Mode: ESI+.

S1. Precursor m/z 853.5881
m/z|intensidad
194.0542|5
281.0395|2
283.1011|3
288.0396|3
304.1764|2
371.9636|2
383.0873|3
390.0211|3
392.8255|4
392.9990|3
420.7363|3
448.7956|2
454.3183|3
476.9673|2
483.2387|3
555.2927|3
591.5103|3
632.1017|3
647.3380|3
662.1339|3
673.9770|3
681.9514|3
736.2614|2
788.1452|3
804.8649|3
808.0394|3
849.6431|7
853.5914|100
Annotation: Composition C42H86NaO15+; not identified further. This ion alone may not settle the call. It comes off at 5.9 min.

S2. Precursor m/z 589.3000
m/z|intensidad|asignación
180.1036|44|
181.0872|8|C10H13O3+
195.1046|16|C14H13N+•
197.1079|11|C13H13N2+
214.1434|11|C11H20NO3+
225.1064|9|
263.0158|10|
271.1424|19|C13H21NO5+•
299.1405|100|C17H19N2O3+
300.1408|16|
301.1089|7|
301.1564|82|C17H21N2O3+
302.1632|18|C17H22N2O3+•
303.1630|20|
304.1805|12|C20H22N3+
321.2448|8|
343.1685|18|
365.2138|8|
394.0897|8|
464.2273|14|
466.2307|20|
467.2426|13|C28H35O6+
519.2297|10|
523.0792|9|
537.5463|10|
549.0190|8|
587.3414|9|
589.3018|39|C33H41N4O6+ precursor
Annotation: Tentative composition C33H41N4O6+. This scan alone may not settle the call. It comes off at 5.9 min.
Candidates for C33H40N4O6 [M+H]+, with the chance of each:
- C=CC1=C(C)C(CC2=NC(=Cc3[nH]c(CC4NC(=O)C(C)=C4CC)c(C)c3CCC(=O)O)C(CCC(=O)O)=C2C)NC1=O 23%
- none of these 77%

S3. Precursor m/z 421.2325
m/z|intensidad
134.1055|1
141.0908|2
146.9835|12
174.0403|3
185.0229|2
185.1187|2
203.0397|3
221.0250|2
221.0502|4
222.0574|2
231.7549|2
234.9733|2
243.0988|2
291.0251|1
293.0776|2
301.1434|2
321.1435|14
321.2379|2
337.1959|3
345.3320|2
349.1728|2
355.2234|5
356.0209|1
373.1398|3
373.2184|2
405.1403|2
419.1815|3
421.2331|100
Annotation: [M+Na]+ of C18H39O7P; best candidate, uncertain: Tri(butoxyethyl)phosphate, CCCCOCCOP(=O)(OCCOCCCC)OCCOCCCC. It comes off at 6.0 min.

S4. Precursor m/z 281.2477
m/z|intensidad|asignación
81.0716|15|
83.0866|58|C6H11+
95.0852|24|C7H11+
97.1016|63|C7H13+
109.1030|13|
111.1174|41|C8H15+
119.0862|16|C9H11+
121.1018|24|C9H13+
125.1335|25|C9H17+
133.1011|14|C10H13+
135.1176|12|C10H15+
137.0966|16|C9H13O+
139.1489|15|C10H19+
147.1165|25|C11H15+
149.1314|19|
151.1113|13|C10H15O+
153.1271|13|C10H17O+
161.1360|22|
165.1275|15|C11H17O+
179.1423|21|
189.1635|13|
193.1592|14|C13H21O+ loss of C5H12O
207.1732|15|
221.2258|14|C16H29+ loss of C2H4O2
245.2255|55|
246.2291|12|
263.2369|100|C18H31O+ loss of H2O
281.2499|19|C18H33O2+ precursor
Annotation: Ion C18H33O2+, likely [M+H]+ of C18H32O2; structure open. Class: Fatty Acyls. It comes off at 6.0 min.

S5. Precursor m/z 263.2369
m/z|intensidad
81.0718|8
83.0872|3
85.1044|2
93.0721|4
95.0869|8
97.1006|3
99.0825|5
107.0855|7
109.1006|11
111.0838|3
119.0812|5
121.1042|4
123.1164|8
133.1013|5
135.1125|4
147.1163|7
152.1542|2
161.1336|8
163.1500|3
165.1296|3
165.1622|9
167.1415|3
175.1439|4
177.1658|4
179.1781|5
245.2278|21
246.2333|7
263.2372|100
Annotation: Composition C18H31O+; not identified further. It comes off at 6.0 min.

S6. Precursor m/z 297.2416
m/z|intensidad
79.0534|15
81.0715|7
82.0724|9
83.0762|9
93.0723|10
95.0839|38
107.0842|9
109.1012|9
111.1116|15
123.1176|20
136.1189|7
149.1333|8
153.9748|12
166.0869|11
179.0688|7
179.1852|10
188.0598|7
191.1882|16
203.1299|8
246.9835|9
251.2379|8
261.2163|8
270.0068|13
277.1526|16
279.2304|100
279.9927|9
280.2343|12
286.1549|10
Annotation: Composition C18H33O3+; not identified further. This scan alone may not settle the call. Some main peaks are unassigned, so the spectrum may be mixed. It comes off at 6.2 min.

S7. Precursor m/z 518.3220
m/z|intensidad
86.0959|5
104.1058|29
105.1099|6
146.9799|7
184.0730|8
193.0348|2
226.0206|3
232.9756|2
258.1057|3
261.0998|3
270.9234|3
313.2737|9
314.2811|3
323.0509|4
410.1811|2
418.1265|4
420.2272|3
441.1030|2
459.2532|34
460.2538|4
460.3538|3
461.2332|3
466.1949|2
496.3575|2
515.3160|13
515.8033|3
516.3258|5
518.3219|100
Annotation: Composition C24H50NNaO7P+; not identified further. It comes off at 6.2 min.

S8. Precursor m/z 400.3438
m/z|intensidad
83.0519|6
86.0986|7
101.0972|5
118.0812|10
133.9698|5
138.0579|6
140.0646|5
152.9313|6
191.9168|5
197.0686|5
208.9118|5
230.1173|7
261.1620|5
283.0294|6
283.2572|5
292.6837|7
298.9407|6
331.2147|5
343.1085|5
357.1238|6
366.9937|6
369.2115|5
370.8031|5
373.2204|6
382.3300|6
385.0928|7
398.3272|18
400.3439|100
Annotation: Composition C23H46NO4+; not identified further. This scan alone may not settle the call. It comes off at 6.3 min.

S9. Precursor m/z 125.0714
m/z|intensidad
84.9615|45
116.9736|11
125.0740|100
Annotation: Tentative composition C6H9N2O+. This scan alone may not settle the call. It comes off at 6.3 min.

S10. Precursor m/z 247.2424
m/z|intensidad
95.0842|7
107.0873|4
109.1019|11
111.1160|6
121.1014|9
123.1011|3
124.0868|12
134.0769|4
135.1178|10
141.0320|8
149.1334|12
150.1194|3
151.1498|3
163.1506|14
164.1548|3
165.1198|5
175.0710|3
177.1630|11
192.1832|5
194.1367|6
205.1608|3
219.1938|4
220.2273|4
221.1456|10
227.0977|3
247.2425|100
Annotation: Composition C18H31+; not identified further. It comes off at 6.3 min.

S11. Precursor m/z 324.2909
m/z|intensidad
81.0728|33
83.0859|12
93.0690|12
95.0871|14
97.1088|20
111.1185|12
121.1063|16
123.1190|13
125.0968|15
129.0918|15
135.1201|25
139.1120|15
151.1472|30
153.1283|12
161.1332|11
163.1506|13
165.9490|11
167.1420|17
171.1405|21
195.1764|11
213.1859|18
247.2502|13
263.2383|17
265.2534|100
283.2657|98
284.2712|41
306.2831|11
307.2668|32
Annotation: Composition C20H38NO2+; not identified further. It comes off at 6.4 min.

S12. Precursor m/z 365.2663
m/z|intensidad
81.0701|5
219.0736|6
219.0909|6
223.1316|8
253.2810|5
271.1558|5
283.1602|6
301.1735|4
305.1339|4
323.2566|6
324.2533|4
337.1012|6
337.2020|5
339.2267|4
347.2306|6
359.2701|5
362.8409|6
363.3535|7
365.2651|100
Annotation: Tentative composition C20H38NaO4+. This ion alone may not settle the call. It comes off at 6.4 min.

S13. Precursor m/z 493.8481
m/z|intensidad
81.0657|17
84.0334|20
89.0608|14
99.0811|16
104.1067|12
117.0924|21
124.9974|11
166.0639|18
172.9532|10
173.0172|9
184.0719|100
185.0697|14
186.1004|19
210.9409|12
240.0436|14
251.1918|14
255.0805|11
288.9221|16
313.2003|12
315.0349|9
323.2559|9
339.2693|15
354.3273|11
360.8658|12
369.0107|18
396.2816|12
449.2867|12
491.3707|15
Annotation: Low-mass fragments fit 104.1067 C5H14NO+, 99.0811 C6H11O+. No formula scored well. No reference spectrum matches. It comes off at 6.4 min.

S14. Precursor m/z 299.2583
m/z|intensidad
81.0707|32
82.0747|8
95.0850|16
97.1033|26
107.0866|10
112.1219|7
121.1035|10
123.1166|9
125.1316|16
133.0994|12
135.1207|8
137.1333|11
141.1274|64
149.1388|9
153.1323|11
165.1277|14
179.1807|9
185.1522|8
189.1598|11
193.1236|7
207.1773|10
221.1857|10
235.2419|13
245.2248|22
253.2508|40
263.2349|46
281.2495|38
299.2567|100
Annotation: Neutral losses: CH2O2 + H2O to 235.2419. Low-mass fragments fit 137.1333 C10H17+, 123.1166 C9H15+, 95.0850 C7H11+. No formula scored well. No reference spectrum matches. It comes off at 6.5 min.

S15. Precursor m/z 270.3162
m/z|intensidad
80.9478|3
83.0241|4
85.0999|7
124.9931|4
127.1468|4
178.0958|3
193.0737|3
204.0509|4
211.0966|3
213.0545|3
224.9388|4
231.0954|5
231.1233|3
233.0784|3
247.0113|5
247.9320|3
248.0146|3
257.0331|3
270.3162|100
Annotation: Tentative composition C18H40N+. This scan alone may not settle the call. It comes off at 6.6 min.

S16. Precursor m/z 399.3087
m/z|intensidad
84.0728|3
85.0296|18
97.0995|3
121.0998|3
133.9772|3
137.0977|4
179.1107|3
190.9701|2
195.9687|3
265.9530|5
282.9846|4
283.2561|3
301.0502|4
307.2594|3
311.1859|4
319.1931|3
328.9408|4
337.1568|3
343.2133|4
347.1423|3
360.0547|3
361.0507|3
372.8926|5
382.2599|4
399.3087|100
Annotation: Composition C21H44NaO5+; not identified further. This ion alone may not settle the call. It comes off at 6.6 min.

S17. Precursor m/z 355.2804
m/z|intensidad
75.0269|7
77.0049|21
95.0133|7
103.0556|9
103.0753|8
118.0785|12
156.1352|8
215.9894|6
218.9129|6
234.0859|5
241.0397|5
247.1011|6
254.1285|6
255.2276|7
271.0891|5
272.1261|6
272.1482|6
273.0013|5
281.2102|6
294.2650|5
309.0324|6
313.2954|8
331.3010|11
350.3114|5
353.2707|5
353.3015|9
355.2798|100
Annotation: Low-mass fragments fit 103.0753 C5H11O2+, 95.0133 C5H3O2+. No formula scored well. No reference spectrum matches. It comes off at 6.6 min.

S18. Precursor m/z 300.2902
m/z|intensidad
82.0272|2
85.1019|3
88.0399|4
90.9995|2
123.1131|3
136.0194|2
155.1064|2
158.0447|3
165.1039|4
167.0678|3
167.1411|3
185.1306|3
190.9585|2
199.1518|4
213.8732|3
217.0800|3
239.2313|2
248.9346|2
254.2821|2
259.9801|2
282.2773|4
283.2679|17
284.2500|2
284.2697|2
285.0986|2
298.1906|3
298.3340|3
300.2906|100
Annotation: Ion C18H38NO2+, likely [M+H]+ of C18H37NO2; structure open. It comes off at 6.6 min.

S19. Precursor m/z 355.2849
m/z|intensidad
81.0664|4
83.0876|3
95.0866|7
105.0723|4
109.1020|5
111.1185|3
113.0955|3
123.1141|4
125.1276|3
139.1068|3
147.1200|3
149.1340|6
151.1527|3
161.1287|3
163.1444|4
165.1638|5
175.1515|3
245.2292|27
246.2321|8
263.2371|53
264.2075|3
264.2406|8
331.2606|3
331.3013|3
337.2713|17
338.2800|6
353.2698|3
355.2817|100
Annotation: Low-mass fragments fit 165.1638 C12H21+, 163.1444 C7H19N2O2+, 109.1020 C8H13+. No formula scored well. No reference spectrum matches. It comes off at 6.7 min.

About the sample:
Organism or sample type: Homo sapiens
Instrument: impact
Material: feces
Method: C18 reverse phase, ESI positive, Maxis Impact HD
Clinical group: healthy
Time: day 2
Extract: ethanol-water (9:1)
Project: Malawi Legume Study
